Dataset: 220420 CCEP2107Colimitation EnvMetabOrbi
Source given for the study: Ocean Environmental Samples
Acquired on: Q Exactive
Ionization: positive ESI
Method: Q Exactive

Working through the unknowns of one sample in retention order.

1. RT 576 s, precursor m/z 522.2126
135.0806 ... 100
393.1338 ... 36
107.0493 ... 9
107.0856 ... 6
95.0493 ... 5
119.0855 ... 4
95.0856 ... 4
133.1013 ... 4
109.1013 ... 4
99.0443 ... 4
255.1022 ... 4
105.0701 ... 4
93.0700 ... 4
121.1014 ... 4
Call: Ion formula probably C29H32NO8+.
Assigned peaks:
- 393.1338: C23H21O6+
- 135.0806: C9H11O+
- 133.1013: C10H13+
- 119.0855: C9H11+
- 109.1013: C8H13+
- 107.0856: C8H11+
- 107.0493: C7H7O+
- 95.0856: C7H11+
- 95.0493: C6H7O+

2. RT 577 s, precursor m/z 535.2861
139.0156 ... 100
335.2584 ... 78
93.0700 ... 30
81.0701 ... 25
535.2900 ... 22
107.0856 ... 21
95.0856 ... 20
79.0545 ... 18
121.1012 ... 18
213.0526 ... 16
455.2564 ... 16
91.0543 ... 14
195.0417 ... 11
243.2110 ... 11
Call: Small ions: 121.1012 C9H13+, 107.0856 C8H11+, 95.0856 C7H11+, 93.0700 C7H9+, 91.0543 C7H7+, 81.0701 C6H9+, 79.0545 C6H7+. Tentative formulas, best first: C26H48O7PS+ (score 0.09, explains 100%).

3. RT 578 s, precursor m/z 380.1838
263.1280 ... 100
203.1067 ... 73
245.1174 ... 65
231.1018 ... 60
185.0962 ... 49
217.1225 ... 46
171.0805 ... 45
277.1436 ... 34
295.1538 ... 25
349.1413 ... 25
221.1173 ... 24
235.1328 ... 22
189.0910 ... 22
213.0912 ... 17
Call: Likely calcium adduct ion: CaC14H32N2O7+.

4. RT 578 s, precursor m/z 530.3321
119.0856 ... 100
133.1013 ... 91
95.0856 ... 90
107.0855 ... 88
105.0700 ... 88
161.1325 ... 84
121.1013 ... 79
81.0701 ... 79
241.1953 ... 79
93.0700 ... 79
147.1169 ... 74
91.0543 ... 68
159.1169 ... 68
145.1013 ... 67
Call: Ion C27H48NO9+, likely [M+NH4]+ of C27H44O9; structure open. This scan alone may not settle the call.
Assigned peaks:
- 241.1953: C18H25+
- 161.1325: C12H17+
- 159.1169: C12H15+
- 147.1169: C11H15+
- 145.1013: C11H13+
- 133.1013: C10H13+
- 121.1013: C9H13+
- 119.0856: C9H11+
- 107.0855: C8H11+
- 105.0700: C8H9+
- 95.0856: C7H11+
- 93.0700: C7H9+
- 91.0543: C7H7+
- 81.0701: C6H9+

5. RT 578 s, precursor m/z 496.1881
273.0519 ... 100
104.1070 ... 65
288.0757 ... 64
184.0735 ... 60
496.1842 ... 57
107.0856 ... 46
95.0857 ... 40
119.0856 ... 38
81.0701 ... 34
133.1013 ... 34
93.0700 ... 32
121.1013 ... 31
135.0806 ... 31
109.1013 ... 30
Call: Small ions: 135.0806 C9H11O+, 133.1013 C10H13+, 121.1013 C9H13+, 119.0856 C9H11+, 109.1013 C8H13+, 107.0856 C8H11+, 104.1070 C5H14NO+, 95.0857 C7H11+, 93.0700 C7H9+, 81.0701 C6H9+. Tentative formulas, best first: C27H31NO6P+ (score 0.20, explains 96%).

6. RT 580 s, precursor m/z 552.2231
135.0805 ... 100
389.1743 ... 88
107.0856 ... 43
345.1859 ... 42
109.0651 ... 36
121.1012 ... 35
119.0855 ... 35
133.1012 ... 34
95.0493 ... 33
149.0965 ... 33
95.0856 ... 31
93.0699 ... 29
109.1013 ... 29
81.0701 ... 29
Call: Tentative formulas, best first: C30H34NO9+ (score 0.71, explains 100%). If C30H34NO9+: fragment formulas: 389.1743 C25H25O4+, 345.1859 C24H25O2+, 149.0965 C10H13O+, 135.0805 C9H11O+, 133.1012 C10H13+, 121.1012 C9H13+, 119.0855 C9H11+, 109.1013 C8H13+, 109.0651 C7H9O+, 107.0856 C8H11+, 95.0856 C7H11+, 95.0493 C6H7O+, 93.0699 C7H9+, 81.0701 C6H9+.

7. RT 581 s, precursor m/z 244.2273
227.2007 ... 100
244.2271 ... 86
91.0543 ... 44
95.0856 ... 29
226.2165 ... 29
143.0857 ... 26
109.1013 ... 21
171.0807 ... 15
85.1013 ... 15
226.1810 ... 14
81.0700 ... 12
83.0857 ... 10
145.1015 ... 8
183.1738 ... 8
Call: A weak lead: NAE 12:0, C14H29NO2, [M+H]+.
Assigned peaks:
- 244.2271: C14H30NO2+ (precursor)
- 227.2007: C14H27O2+
- 226.2165: C14H28NO+
- 183.1738: C12H23O+
- 109.1013: C8H13+
- 95.0856: C7H11+
- 91.0543: C7H7+
- 85.1013: C6H13+
- 83.0857: C6H11+
- 81.0700: C6H9+

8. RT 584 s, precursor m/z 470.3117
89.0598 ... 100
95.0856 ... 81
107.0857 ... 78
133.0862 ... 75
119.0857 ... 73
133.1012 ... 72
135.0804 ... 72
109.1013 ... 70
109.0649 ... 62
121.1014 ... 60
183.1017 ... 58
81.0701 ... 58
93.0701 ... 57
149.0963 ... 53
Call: Ion formula probably C25H44NO7+.
Assigned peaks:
- 183.1017: C10H15O3+
- 149.0963: C10H13O+
- 135.0804: C9H11O+
- 133.1012: C10H13+
- 121.1014: C9H13+
- 119.0857: C9H11+
- 109.1013: C8H13+
- 109.0649: C7H9O+
- 107.0857: C8H11+
- 95.0856: C7H11+
- 93.0701: C7H9+
- 81.0701: C6H9+

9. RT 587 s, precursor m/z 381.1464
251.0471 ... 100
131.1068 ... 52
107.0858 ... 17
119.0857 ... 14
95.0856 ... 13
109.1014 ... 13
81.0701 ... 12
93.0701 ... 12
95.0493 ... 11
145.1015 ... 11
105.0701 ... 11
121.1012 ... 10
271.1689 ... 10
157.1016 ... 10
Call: Small ions: 157.1016 C12H13+, 145.1015 C11H13+, 131.1068 C7H15O2+, 121.1012 C9H13+, 119.0857 C9H11+, 109.1014 C8H13+, 107.0858 C8H11+, 105.0701 C8H9+, 95.0856 C7H11+, 95.0493 C6H7O+, 93.0701 C7H9+, 81.0701 C6H9+. Tentative formulas, best first: C19H26O6P+ (score 0.19, explains 96%).

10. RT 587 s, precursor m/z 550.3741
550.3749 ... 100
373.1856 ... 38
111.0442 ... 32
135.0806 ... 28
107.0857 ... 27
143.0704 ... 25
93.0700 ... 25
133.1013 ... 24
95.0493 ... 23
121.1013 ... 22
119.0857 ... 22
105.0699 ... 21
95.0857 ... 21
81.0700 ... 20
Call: Ion formula probably C31H52NO7+. This scan alone may not settle the call.
Assigned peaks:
- 550.3749: C31H52NO7+ (precursor)
- 143.0704: C7H11O3+
- 135.0806: C9H11O+
- 133.1013: C10H13+
- 121.1013: C9H13+
- 119.0857: C9H11+
- 111.0442: C6H7O2+
- 107.0857: C8H11+
- 105.0699: C8H9+
- 95.0857: C7H11+
- 95.0493: C6H7O+
- 93.0700: C7H9+
- 81.0700: C6H9+

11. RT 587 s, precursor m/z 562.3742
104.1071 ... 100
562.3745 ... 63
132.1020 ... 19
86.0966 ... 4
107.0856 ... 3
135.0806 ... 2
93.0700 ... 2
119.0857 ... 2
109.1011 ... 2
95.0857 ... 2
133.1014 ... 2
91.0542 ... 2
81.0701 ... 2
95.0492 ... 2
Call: Tentatively LDGCC 22:6, CCC=CCC=CCC=CCC=CCC=CCC=CCCC(=O)OCC(O)COC(OCC[N+](C)(C)C)C(=O)[O-] or a related isomer (C32H51NO7, [M+H]+).
Assigned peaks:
- 562.3745: C32H52NO7+ (precursor)
- 132.1020: C6H14NO2+
- 104.1071: C5H14NO+
Ranked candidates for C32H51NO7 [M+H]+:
- LDGCC 22:6, CCC=CCC=CCC=CCC=CCC=CCC=CCCC(=O)OCC(O)COC(OCC[N+](C)(C)C)C(=O)[O-]: 66%
- CCC=CCC=CCC=CCC=CCC=CCC=CCCC(=O)OC(CO)COC(OCC[N+](C)(C)C)C(=O)[O-] (in silico): 3%
- not listed: 31%

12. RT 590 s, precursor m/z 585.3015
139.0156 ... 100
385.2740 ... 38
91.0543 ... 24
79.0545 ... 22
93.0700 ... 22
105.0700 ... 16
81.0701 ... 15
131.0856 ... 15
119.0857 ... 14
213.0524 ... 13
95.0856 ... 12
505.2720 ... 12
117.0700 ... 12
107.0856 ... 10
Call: Small ions: 131.0856 C10H11+, 119.0857 C9H11+, 117.0700 C9H9+, 107.0856 C8H11+, 105.0700 C8H9+, 95.0856 C7H11+, 93.0700 C7H9+, 91.0543 C7H7+, 81.0701 C6H9+, 79.0545 C6H7+. Tentative formulas, best first: C26H50O12P+ (score 0.12, explains 96%).

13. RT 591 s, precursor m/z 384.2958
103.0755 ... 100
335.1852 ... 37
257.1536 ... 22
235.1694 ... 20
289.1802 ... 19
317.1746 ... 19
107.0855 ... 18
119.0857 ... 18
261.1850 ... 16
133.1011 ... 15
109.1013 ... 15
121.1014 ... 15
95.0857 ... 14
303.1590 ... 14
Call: Small ions: 133.1011 C10H13+, 121.1014 C9H13+, 119.0857 C9H11+, 109.1013 C8H13+, 107.0855 C8H11+, 103.0755 C5H11O2+, 95.0857 C7H11+.

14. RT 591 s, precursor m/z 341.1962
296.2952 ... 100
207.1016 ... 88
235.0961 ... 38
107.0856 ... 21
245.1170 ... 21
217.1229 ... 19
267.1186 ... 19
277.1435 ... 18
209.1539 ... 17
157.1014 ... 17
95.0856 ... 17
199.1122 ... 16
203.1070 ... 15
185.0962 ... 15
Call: Ion formula probably C18H29O6+. This ion alone may not settle the call.
Assigned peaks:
- 277.1435: C16H21O4+
- 245.1170: C15H17O3+
- 209.1539: C13H21O2+
- 207.1016: C12H15O3+
- 185.0962: C13H13O+
- 157.1014: C12H13+
- 107.0856: C8H11+
- 95.0856: C7H11+

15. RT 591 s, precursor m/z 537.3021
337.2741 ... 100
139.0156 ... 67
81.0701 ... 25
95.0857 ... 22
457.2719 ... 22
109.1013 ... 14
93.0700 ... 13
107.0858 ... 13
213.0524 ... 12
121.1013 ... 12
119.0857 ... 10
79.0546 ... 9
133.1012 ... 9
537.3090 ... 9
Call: Small ions: 133.1012 C10H13+, 121.1013 C9H13+, 119.0857 C9H11+, 109.1013 C8H13+, 107.0858 C8H11+, 95.0857 C7H11+, 93.0700 C7H9+, 81.0701 C6H9+, 79.0546 C6H7+.
